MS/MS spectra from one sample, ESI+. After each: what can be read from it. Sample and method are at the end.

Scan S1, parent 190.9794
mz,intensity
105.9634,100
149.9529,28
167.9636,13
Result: Reads as inorganic or metal-containing ion. (p = 0.80). RT 0.5 min.

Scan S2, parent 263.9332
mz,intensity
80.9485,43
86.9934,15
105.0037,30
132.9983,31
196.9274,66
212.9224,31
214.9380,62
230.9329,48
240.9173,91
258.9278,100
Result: Reads as inorganic or metal-containing ion. (p = 0.80). RT 0.6 min.

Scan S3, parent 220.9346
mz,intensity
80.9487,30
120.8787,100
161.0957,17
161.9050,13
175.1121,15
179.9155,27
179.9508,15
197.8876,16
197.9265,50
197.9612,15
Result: Reads as inorganic or metal-containing ion. This scan alone may not settle the call. (p = 0.78). RT 0.6 min.

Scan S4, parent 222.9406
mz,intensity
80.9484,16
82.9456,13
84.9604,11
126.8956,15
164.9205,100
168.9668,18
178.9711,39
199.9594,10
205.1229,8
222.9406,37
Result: Reads as inorganic or metal-containing ion. (p = 0.80). RT 0.6 min.

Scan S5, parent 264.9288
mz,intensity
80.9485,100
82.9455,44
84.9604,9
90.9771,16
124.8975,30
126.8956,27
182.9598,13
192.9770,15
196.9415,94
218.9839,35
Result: Reads as inorganic or metal-containing ion. (p = 0.80). RT 0.6 min.

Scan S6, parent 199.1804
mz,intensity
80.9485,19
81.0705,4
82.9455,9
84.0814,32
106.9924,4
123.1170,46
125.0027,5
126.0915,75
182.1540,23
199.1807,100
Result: [M+H]+ of C11H22N2O; best candidate, uncertain: N-(2,2,6,6-tetramethylpiperidin-4-yl)acetamide, CC(=O)NC1CC(C)(C)NC(C)(C)C1. (p = 0.52). RT 0.6 min.
Structure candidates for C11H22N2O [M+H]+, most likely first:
N-(2,2,6,6-tetramethylpiperidin-4-yl)acetamide, CC(=O)NC1CC(C)(C)NC(C)(C)C1 (0.52)
other (0.48)
Peaks:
m/z 81.0705 C6H9+
m/z 84.0814 C5H10N+
m/z 123.1170 C9H15+
m/z 126.0915 C7H12NO+
m/z 182.1540 C11H20NO+
m/z 199.1807 C11H23N2O+ precursor

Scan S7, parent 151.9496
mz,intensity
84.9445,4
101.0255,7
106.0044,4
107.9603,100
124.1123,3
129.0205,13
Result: Reads as inorganic or metal-containing ion. (p = 0.80). RT 0.6 min.

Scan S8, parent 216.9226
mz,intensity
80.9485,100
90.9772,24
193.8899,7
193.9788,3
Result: Reads as inorganic or metal-containing ion. (p = 0.80). RT 0.7 min.

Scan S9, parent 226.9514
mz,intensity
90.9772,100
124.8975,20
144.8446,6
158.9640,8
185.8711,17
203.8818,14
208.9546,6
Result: Reads as inorganic or metal-containing ion. (p = 0.65). RT 0.7 min.

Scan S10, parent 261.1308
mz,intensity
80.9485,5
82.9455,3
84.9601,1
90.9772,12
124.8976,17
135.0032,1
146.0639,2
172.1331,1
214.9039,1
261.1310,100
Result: Reads as inorganic or metal-containing ion. (p = 0.80). RT 0.7 min.

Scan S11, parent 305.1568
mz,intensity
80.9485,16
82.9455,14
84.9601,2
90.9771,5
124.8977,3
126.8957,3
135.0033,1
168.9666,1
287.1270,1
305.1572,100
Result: Ion formula C12H26NaO7+; adduct and structure open. This ion alone may not settle the call. RT 0.7 min.

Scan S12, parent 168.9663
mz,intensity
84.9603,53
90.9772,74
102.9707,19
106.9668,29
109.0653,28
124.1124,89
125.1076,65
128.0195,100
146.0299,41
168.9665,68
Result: Unassigned. RT 0.7 min.

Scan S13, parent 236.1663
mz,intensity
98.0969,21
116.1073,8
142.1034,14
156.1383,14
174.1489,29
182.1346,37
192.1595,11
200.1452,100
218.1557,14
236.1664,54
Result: Neutral losses: H2O to 218.1557, 2 H2O to 200.1452, 3 H2O to 182.1346. By mass alone: 116.1073 C6H14NO+, 98.0969 C6H12N+. RT 0.8 min.

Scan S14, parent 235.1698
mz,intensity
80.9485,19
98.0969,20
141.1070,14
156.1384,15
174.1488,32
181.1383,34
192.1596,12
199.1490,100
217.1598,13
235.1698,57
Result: Ion formula probably C15H23O2+. RT 0.9 min.

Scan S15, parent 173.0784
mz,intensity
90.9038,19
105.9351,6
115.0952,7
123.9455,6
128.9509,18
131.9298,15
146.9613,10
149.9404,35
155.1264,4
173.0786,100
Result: Reads as inorganic or metal-containing ion. (p = 0.80). RT 0.9 min.

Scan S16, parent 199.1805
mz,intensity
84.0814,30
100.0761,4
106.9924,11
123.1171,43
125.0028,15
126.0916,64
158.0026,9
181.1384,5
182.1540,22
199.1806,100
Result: [M+H]+ of C11H22N2O; best candidate, uncertain: N-(2,2,6,6-tetramethylpiperidin-4-yl)acetamide, CC(=O)NC1CC(C)(C)NC(C)(C)C1. (p = 0.51). RT 1.0 min.
Structure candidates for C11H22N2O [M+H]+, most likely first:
N-(2,2,6,6-tetramethylpiperidin-4-yl)acetamide, CC(=O)NC1CC(C)(C)NC(C)(C)C1 (0.51)
other (0.49)
Peaks:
m/z 84.0814 C5H10N+
m/z 100.0761 C5H10NO+
m/z 123.1171 C9H15+
m/z 126.0916 C7H12NO+
m/z 182.1540 C11H20NO+
m/z 199.1806 C11H23N2O+ precursor

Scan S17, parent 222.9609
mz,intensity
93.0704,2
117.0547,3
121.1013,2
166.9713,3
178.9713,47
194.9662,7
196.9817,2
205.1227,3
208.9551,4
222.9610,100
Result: Neutral losses: CO to 194.9662, CO2 to 178.9713. RT 1.0 min.

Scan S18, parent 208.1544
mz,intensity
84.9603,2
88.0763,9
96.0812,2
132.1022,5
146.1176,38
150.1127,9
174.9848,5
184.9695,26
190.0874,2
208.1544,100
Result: Likely formula C9H21NO4 ([M+H]+, ion C9H22NO4+). (p = 0.88). RT 1.0 min.
Peaks:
m/z 88.0763 C4H10NO+
m/z 96.0812 C6H10N+
m/z 132.1022 C6H14NO2+
m/z 146.1176 C7H16NO2+
m/z 150.1127 C6H16NO3+
m/z 208.1544 C9H22NO4+ precursor

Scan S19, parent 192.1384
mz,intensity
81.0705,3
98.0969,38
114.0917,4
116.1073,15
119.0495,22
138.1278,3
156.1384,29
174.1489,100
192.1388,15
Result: Ion formula C12H18NO+; adduct and structure open. RT 1.0 min.

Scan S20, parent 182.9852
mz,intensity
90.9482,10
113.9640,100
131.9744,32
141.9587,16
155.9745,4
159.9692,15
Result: Reads as inorganic or metal-containing ion. (p = 0.80). RT 1.2 min.

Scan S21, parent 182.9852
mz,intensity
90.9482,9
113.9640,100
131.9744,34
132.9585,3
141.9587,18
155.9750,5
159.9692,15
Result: Reads as inorganic or metal-containing ion. (p = 0.80). RT 1.6 min.

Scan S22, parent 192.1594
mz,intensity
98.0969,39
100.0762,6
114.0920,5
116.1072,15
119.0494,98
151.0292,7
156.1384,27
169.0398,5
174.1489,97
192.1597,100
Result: Likely Triisopropanolamine, CC(O)CN(CC(C)O)CC(C)O (C9H21NO3, [M+H]+). (p = 0.71). RT 1.6 min.
Structure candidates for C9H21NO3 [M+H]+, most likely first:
Triisopropanolamine, CC(O)CN(CC(C)O)CC(C)O (0.71)
other (0.29)
Peaks:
m/z 98.0969 C6H12N+
m/z 100.0762 C5H10NO+
m/z 114.0920 C6H12NO+
m/z 116.1072 C6H14NO+
m/z 156.1384 C9H18NO+
m/z 174.1489 C9H20NO2+
m/z 192.1597 C9H22NO3+ precursor

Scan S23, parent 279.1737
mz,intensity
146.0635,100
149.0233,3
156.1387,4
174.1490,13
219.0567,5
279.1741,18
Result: Candidate ion formulas, none certain: C12H27N2O3S+ (80% of fragment height). If right, neutral C12H26N2O3S, [M+H]+. Assuming C12H27N2O3S+: main product ions: 174.1490 C9H20NO2+, 146.0635 C6H12NOS+. RT 2.2 min.

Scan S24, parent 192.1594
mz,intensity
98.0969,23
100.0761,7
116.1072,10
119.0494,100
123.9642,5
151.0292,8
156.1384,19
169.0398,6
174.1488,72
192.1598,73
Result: Likely Triisopropanolamine, CC(O)CN(CC(C)O)CC(C)O (C9H21NO3, [M+H]+). (p = 0.71). RT 2.5 min.
Structure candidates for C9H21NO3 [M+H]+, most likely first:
Triisopropanolamine, CC(O)CN(CC(C)O)CC(C)O (0.71)
other (0.29)
Peaks:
m/z 98.0969 C6H12N+
m/z 100.0761 C5H10NO+
m/z 116.1072 C6H14NO+
m/z 156.1384 C9H18NO+
m/z 174.1488 C9H20NO2+
m/z 192.1598 C9H22NO3+ precursor

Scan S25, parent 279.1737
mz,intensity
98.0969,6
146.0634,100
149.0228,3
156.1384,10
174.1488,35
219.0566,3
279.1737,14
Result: Candidate ion formulas, none certain: C12H27N2O3S+ (80% of fragment height). If right, neutral C12H26N2O3S, [M+H]+. Assuming C12H27N2O3S+: main product ions: 174.1488 C9H20NO2+, 156.1384 C9H18NO+, 146.0634 C6H12NOS+, 98.0969 C6H12N+. RT 2.7 min.

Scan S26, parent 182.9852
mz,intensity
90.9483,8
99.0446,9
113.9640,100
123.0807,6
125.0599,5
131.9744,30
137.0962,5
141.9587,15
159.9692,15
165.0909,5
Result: Likely iron adduct ion: FeC5H7N2O2+. This scan alone may not settle the call. (p = 0.92). RT 3.0 min.

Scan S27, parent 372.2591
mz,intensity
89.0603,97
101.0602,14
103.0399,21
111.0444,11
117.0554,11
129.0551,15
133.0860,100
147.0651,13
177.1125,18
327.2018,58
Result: Ion formula probably C16H38NO8+. (p = 0.51). RT 3.2 min.
Peaks:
m/z 89.0603 C4H9O2+
m/z 101.0602 C5H9O2+
m/z 103.0399 C4H7O3+
m/z 111.0444 C6H7O2+
m/z 117.0554 C5H9O3+
m/z 129.0551 C6H9O3+
m/z 133.0860 C6H13O3+
m/z 147.0651 C6H11O4+
m/z 177.1125 C8H17O4+
m/z 327.2018 C14H31O8+

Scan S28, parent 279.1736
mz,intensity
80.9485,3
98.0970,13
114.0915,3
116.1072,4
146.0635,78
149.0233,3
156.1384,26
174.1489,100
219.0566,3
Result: Candidate ion formulas, none certain: C12H27N2O3S+ (89% of fragment height). If right, neutral C12H26N2O3S, [M+H]+. Assuming C12H27N2O3S+: peaks explained: 174.1489 C9H20NO2+, 156.1384 C9H18NO+, 146.0635 C6H12NOS+, 98.0970 C6H12N+. RT 3.3 min.

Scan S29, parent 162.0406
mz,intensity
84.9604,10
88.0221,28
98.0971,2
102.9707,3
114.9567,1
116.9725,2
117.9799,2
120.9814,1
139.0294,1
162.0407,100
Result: Ion formula probably C6H12NS2+. (p = 0.51). RT 3.5 min.
Structure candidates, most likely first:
3-hydroxypropyl N,N-dimethylcarbamodithioate, CN(C)C(=S)SCCCO as [M+H-H2O]+ (0.10)
prop-2-enyl N,N-dimethylcarbamodithioate, C=CCSC(=S)N(C)C as [M+H]+ (0.09)
other (0.81)
Peaks:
m/z 88.0221 C3H6NS+
m/z 98.0971 C6H12N+
m/z 162.0407 C6H12NS2+ precursor

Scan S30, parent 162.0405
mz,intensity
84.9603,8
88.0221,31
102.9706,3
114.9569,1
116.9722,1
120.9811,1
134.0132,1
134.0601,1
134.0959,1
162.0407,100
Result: Ion formula probably C6H12NS2+. (p = 0.51). RT 3.8 min.
Structure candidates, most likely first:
3-hydroxypropyl N,N-dimethylcarbamodithioate, CN(C)C(=S)SCCCO as [M+H-H2O]+ (0.10)
prop-2-enyl N,N-dimethylcarbamodithioate, C=CCSC(=S)N(C)C as [M+H]+ (0.09)
other (0.81)
Peaks:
m/z 88.0221 C3H6NS+
m/z 162.0407 C6H12NS2+ precursor

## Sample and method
Source given for the study: environmental samples
Acquired on: Q Exactive
Preparation in this study: Seawater dissolved organic matter extracted on PPL solid-phase cartridges; analysed by LC-MS/MS on a Q Exactive.
Study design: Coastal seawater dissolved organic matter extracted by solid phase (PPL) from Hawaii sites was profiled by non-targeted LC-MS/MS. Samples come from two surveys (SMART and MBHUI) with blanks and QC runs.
This injection: setting: coastal survey (MBHUI); material: seawater dissolved organic matter (PPL extract); extract: PPL solid phase extraction
Dataset: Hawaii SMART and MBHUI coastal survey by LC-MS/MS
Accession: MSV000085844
